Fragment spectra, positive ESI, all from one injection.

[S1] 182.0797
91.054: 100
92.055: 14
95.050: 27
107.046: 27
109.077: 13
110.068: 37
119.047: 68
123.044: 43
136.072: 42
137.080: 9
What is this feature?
The ion is C9H12NO3+. This scan alone may not settle the call. It comes off at 26 s.

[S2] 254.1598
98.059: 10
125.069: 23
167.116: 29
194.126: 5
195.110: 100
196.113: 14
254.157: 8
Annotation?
Tentatively Verpacamide A, NC(N)=NCCCC1NC(=O)C2CCCN2C1=O or a related isomer (C11H19N5O2, [M+H]+). Likely class: Carboxylic acids and derivatives. Confidence 0.68. It comes off at 28 s.
Chance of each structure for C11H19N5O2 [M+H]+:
- Verpacamide A, NC(N)=NCCCC1NC(=O)C2CCCN2C1=O 68%
- not listed 32%
Peak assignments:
- 98.059: C5H8NO+

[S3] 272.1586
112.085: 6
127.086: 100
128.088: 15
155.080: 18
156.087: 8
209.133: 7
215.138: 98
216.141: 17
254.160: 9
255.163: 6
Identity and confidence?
Likely formula C12H21N3O4 ([M+H]+, ion C12H22N3O4+). Likely class: Carboxylic acids and derivatives. Confidence 0.82. It comes off at 32 s.
Chance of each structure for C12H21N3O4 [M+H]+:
- Gly-Pro-Val, CC(C)C(NC(=O)C1CCCN1C(=O)CN)C(=O)O 12%
- not listed 88%
Peak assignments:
- 112.085: C5H10N3+
- 127.086: C6H11N2O+
- 155.080: C7H11N2O2+
- 215.138: C10H19N2O3+ loss of C2H3NO

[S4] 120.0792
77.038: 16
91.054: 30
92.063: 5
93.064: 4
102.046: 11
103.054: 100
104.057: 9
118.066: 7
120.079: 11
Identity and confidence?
Fragments with one fitting formula: 103.054 C8H7+, 91.054 C7H7+. It comes off at 33 s.

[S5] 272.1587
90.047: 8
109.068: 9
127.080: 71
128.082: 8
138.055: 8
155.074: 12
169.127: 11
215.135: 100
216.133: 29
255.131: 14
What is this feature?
The ion is C12H22N3O4+. This scan alone may not settle the call. Much of the strong signal is not assigned to this ion. It comes off at 33 s.

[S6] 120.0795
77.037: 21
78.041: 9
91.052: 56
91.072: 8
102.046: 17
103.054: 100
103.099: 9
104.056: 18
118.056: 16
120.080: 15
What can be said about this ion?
The ion is C8H10N+. This scan alone may not settle the call. Confidence 0.91. It comes off at 35 s.
Peak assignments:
- 77.037: C6H5+ loss of C2H5N
- 103.054: C8H7+ loss of NH3
- 120.080: C8H10N+ precursor

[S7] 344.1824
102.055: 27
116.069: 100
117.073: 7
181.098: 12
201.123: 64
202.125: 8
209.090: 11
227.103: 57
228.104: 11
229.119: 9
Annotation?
Tentatively Glu-Val-Pro, CC(C)C(NC(=O)C(N)CCC(=O)O)C(=O)N1CCCC1C(=O)O or a related isomer (C15H25N3O6, [M+H]+). Likely class: Carboxylic acids and derivatives. Confidence 0.55. It comes off at 35 s.
Chance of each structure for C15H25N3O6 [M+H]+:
- Glu-Val-Pro, CC(C)C(NC(=O)C(N)CCC(=O)O)C(=O)N1CCCC1C(=O)O 55%
- not listed 45%
Peak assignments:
- 102.055: C4H8NO2+
- 116.069: C5H10NO2+
- 201.123: C9H17N2O3+
- 209.090: C10H13N2O3+
- 227.103: C10H15N2O4+

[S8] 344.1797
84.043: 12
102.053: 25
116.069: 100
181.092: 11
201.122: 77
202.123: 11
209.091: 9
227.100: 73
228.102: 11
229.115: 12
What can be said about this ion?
The ion is C15H26N3O6+. Likely class: Carboxylic acids and derivatives. Confidence 1.00. It comes off at 38 s.
Peak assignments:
- 84.043: C4H6NO+
- 102.053: C4H8NO2+
- 201.122: C9H17N2O3+
- 209.091: C10H13N2O3+
- 227.100: C10H15N2O4+
- 229.115: C10H17N2O4+

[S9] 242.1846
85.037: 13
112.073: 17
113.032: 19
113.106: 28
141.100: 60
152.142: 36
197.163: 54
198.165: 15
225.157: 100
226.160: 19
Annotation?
Likely formula C12H23N3O2 ([M+H]+, ion C12H24N3O2+). Likely class: Carboxylic acids and derivatives. Confidence 0.84. It comes off at 39 s.
Chance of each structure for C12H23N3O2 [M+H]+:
- 3-(4-aminobutyl)-6-(2-methylpropyl)piperazine-2,5-dione, CC(C)CC1NC(=O)C(CCCCN)NC1=O 27%
- 3-(4-aminobutyl)-6-[(2S)-butan-2-yl]piperazine-2,5-dione, CCC(C)C1NC(=O)C(CCCCN)NC1=O (in silico) 8%
- not listed 65%
Peak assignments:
- 113.106: C6H13N2+
- 141.100: C7H13N2O+
- 152.142: C10H18N+ loss of C2H6N2O2
- 197.163: C11H21N2O+ loss of CH3NO
- 225.157: C12H21N2O2+ loss of NH3

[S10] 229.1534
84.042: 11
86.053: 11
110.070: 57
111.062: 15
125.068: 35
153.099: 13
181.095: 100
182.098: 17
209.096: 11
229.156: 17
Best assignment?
The ion is C11H21N2O3+. This scan alone may not settle the call. Much of the strong signal is not assigned to this ion. It comes off at 42 s.

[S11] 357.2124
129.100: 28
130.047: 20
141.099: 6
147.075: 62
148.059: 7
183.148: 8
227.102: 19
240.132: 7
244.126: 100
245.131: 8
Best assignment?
The ion is C16H29N4O5+. It comes off at 43 s.

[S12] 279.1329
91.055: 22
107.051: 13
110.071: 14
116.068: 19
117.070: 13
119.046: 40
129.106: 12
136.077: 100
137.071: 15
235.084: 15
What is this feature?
Tentative composition C14H19N2O4+. It comes off at 48 s.

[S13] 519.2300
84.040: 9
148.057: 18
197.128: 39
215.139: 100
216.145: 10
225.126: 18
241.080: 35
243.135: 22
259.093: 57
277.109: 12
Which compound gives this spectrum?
Likely formula C21H34N4O11 ([M+H]+, ion C21H35N4O11+). Likely class: Polypeptides. This scan alone may not settle the call. Confidence 0.91. It comes off at 53 s.
Peak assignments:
- 197.128: C10H17N2O2+
- 215.139: C10H19N2O3+
- 225.126: C16H17O+
- 241.080: C10H13N2O5+

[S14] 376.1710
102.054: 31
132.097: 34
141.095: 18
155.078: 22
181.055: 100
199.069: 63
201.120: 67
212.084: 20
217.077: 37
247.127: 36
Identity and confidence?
The ion is C15H26N3O8+. This scan alone may not settle the call. It comes off at 56 s.

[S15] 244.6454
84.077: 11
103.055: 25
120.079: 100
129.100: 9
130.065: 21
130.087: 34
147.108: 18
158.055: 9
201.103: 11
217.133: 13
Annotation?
Not annotated. It comes off at 66 s.

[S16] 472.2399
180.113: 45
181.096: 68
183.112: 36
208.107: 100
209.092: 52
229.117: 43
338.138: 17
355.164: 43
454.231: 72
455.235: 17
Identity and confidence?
Likely formula C20H33N5O8 ([M+H]+, ion C20H34N5O8+). Confidence 0.70. It comes off at 67 s.
Chance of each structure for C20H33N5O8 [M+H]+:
- CC(C)C(NC(=O)C(CCC(=O)O)NC(=O)C1CCCN1C(=O)C(N)CCC(N)=O)C(=O)O (in silico) 13%
- CC(C)C(NC(=O)C(CCC(=O)O)NC(=O)C(CCC(N)=O)NC(=O)C1CCCN1)C(=O)O (in silico) 3%
- not listed 84%
Peak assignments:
- 180.113: C9H14N3O+
- 181.096: C9H13N2O2+
- 183.112: C9H15N2O2+
- 208.107: C10H14N3O2+
- 209.092: C10H13N2O3+
- 229.117: C10H17N2O4+
- 454.231: C20H32N5O7+ loss of H2O

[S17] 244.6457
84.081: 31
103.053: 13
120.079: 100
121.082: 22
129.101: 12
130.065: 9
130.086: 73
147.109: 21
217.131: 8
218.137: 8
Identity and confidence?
Unknown. It comes off at 67 s.

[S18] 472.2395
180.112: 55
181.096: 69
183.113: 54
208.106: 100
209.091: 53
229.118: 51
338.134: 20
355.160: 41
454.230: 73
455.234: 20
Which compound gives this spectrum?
Tentative composition C20H34N5O8+. Confidence 0.72. It comes off at 69 s.
Chance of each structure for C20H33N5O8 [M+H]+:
- CC(C)C(NC(=O)C(CCC(=O)O)NC(=O)C1CCCN1C(=O)C(N)CCC(N)=O)C(=O)O (in silico) 13%
- CC(C)C(NC(=O)C(CCC(=O)O)NC(=O)C(CCC(N)=O)NC(=O)C1CCCN1)C(=O)O (in silico) 3%
- not listed 84%
Peak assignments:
- 180.112: C9H14N3O+
- 181.096: C9H13N2O2+
- 183.113: C9H15N2O2+
- 208.106: C10H14N3O2+
- 209.091: C10H13N2O3+
- 229.118: C10H17N2O4+
- 338.134: C15H20N3O6+
- 355.160: C15H23N4O6+
- 454.230: C20H32N5O7+ loss of H2O

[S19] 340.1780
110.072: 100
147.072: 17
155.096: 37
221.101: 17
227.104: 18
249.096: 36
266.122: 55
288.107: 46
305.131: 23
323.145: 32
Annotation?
Likely metal adduct ion. Confidence 0.62. It comes off at 70 s.

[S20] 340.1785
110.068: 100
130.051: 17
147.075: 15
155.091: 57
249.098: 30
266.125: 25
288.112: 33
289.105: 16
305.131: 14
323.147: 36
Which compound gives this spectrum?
Likely metal adduct ion. Confidence 0.62. It comes off at 72 s.

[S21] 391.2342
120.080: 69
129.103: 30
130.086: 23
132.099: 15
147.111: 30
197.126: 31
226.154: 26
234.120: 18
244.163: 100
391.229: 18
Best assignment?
Fragments with one fitting formula: 147.111 C6H15N2O2+, 129.103 C6H13N2O+, 120.080 C8H10N+. It comes off at 74 s.

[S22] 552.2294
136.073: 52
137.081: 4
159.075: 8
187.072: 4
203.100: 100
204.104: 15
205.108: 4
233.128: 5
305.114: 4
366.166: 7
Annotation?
Tentatively CC(NC(=O)C(N)CC(=O)O)C(=O)NC(Cc1ccc(O)cc1)C(=O)N1CCCC1C(=O)NC(CO)C(=O)O or a related isomer (C24H33N5O10, [M+H]+). Likely class: Polypeptides. Confidence 0.53. It comes off at 76 s.
Chance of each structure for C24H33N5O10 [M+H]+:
- CC(NC(=O)C(N)CC(=O)O)C(=O)NC(Cc1ccc(O)cc1)C(=O)N1CCCC1C(=O)NC(CO)C(=O)O 53%
- not listed 47%
Peak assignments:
- 159.075: C6H11N2O3+
- 233.128: C13H17N2O2+

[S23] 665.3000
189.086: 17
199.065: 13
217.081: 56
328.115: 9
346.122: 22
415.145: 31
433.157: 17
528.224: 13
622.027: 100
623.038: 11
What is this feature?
Likely formula C26H44N6O14 ([M+H]+, ion C26H45N6O14+). Likely class: Polypeptides. Confidence 0.91. It comes off at 77 s.
Peak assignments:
- 433.157: C16H25N4O10+

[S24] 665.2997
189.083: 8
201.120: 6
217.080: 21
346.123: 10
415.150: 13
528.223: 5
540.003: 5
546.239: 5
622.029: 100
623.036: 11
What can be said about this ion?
Likely formula C26H44N6O14 ([M+H]+, ion C26H45N6O14+). Much of the strong signal is not assigned to this ion. It comes off at 79 s.

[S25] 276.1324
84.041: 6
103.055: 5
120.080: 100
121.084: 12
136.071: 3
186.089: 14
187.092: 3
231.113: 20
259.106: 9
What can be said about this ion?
Tentatively Cyclo(S-Phe-S-Gln), NC(=O)CCC1NC(=O)C(Cc2ccccc2)NC1=O or a related isomer (C14H17N3O3, [M+H]+). Likely class: Carboxylic acids and derivatives. Confidence 0.65. It comes off at 80 s.
Chance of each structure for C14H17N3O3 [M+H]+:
- Cyclo(S-Phe-S-Gln), NC(=O)CCC1NC(=O)C(Cc2ccccc2)NC1=O 65%
- not listed 35%
Peak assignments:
- 120.080: C8H10N+
- 186.089: C12H12NO+ loss of C2H6N2O2
- 231.113: C13H15N2O2+ loss of CH3NO
- 259.106: C14H15N2O3+ loss of NH3

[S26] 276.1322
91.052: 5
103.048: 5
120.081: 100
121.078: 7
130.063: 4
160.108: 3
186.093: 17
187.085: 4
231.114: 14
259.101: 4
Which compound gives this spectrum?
Tentatively Cyclo(S-Phe-S-Gln), NC(=O)CCC1NC(=O)C(Cc2ccccc2)NC1=O or a related isomer (C14H17N3O3, [M+H]+). Likely class: Carboxylic acids and derivatives. Confidence 0.62. It comes off at 83 s.
Chance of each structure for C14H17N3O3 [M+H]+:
- Cyclo(S-Phe-S-Gln), NC(=O)CCC1NC(=O)C(Cc2ccccc2)NC1=O 62%
- not listed 38%
Peak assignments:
- 120.081: C8H10N+

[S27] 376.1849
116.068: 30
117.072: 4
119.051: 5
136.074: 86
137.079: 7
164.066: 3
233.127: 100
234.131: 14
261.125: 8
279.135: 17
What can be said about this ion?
Tentatively Pro-Tyr-Pro, O=C(NC(Cc1ccc(O)cc1)C(=O)N1CCCC1C(=O)O)C1CCCN1 or a related isomer (C19H25N3O5, [M+H]+). Likely class: Polypeptides. Confidence 0.63. It comes off at 86 s.
Chance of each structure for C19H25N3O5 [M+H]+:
- Pro-Tyr-Pro, O=C(NC(Cc1ccc(O)cc1)C(=O)N1CCCC1C(=O)O)C1CCCN1 63%
- Tyr-Pro-Pro, NC(Cc1ccc(O)cc1)C(=O)N1CCCC1C(=O)N1CCCC1C(=O)O 8%
- not listed 29%
Peak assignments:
- 136.074: C8H10NO+
- 233.127: C13H17N2O2+

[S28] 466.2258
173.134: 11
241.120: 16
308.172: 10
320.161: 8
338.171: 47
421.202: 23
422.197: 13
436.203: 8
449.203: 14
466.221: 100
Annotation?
Likely formula C19H33N5O7 ([M+Na]+, ion C19H33N5NaO7+). This scan alone may not settle the call. Confidence 0.92. It comes off at 90 s.
Peak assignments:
- 320.161: C16H22N3O4+
- 338.171: C16H24N3O5+
- 421.202: C18H30N4NaO6+ loss of CH3NO
- 422.197: C17H29N5NaO6+ loss of C2H4O
- 466.221: C19H33N5NaO7+ precursor

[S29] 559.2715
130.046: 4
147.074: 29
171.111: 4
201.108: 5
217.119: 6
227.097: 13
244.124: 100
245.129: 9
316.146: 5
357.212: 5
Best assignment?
Likely formula C23H38N6O10 ([M+H]+, ion C23H39N6O10+). Likely class: Polypeptides. This scan alone may not settle the call. Confidence 0.92. It comes off at 98 s.
Peak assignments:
- 171.111: C8H15N2O2+
- 201.108: C6H13N6O2+
- 227.097: C5H15N4O6+
- 244.124: C5H18N5O6+

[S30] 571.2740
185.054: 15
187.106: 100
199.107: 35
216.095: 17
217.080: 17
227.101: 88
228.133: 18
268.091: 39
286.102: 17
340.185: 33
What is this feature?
Tentative composition C24H39N6O10+. Confidence 0.59. It comes off at 99 s.
Peak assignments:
- 185.054: C7H9N2O4+
- 187.106: C8H15N2O3+
- 199.107: C9H15N2O3+
- 228.133: C10H18N3O3+
- 268.091: C11H14N3O5+
- 286.102: C11H16N3O6+
- 340.185: C16H26N3O5+

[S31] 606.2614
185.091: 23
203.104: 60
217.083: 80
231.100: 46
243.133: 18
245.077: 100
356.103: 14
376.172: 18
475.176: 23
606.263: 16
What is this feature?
Likely formula C24H39N5O13 ([M+H]+, ion C24H40N5O13+). Confidence 0.90. It comes off at 101 s.
Peak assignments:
- 185.091: C8H13N2O3+
- 231.100: C14H15O3+
- 243.133: C11H19N2O4+
- 245.077: C9H13N2O6+
- 356.103: C9H18N5O10+
- 606.263: C24H40N5O13+ precursor

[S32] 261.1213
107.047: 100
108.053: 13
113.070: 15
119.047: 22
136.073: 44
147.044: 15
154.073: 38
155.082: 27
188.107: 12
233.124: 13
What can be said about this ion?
Likely cyclo(tyrosyl-prolyl), O=C1NC(Cc2ccc(O)cc2)C(=O)N2CCCC12 or a close isomer (C14H16N2O3, [M+H]+). Likely class: Carboxylic acids and derivatives. Confidence 0.88. It comes off at 102 s.
Chance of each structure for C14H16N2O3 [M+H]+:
- cyclo(tyrosyl-prolyl), O=C1NC(Cc2ccc(O)cc2)C(=O)N2CCCC12 88%
- not listed 12%
Peak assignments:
- 107.047: C7H7O+
- 113.070: C5H9N2O+
- 119.047: C8H7O+
- 147.044: C9H7O2+
- 155.082: C7H11N2O2+
- 188.107: C12H14NO+ loss of C2H3NO2

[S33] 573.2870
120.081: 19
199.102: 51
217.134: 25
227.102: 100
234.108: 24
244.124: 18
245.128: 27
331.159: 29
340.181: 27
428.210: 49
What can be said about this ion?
Likely formula C24H40N6O10 ([M+H]+, ion C24H41N6O10+). Confidence 0.87. It comes off at 103 s.
Peak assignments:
- 120.081: C8H10N+
- 199.102: C4H15N4O5+
- 217.134: C13H17N2O+
- 234.108: C8H16N3O5+
- 244.124: C5H18N5O6+
- 245.128: C14H17N2O2+
- 340.181: C11H26N5O7+
- 428.210: C18H30N5O7+

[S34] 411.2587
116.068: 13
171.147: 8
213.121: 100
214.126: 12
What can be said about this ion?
Likely CC(C)C(N)C(=O)NC(C(=O)N1CCCC1C(=O)N1CCCC1C(=O)O)C(C)C or a close isomer (C20H34N4O5, [M+H]+). Likely class: Polypeptides. Confidence 0.78. It comes off at 108 s.
Chance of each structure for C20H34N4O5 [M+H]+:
- CC(C)C(N)C(=O)NC(C(=O)N1CCCC1C(=O)N1CCCC1C(=O)O)C(C)C 78%
- not listed 22%
Peak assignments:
- 171.147: C9H19N2O+
- 213.121: C10H17N2O3+

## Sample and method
Source: Staphylococcus aureus
MS platform: impact
Sample metadata: medium: RPMI + 10% LB; strain: D592; time: 5.25 h; method: positive polarity, MS2
Data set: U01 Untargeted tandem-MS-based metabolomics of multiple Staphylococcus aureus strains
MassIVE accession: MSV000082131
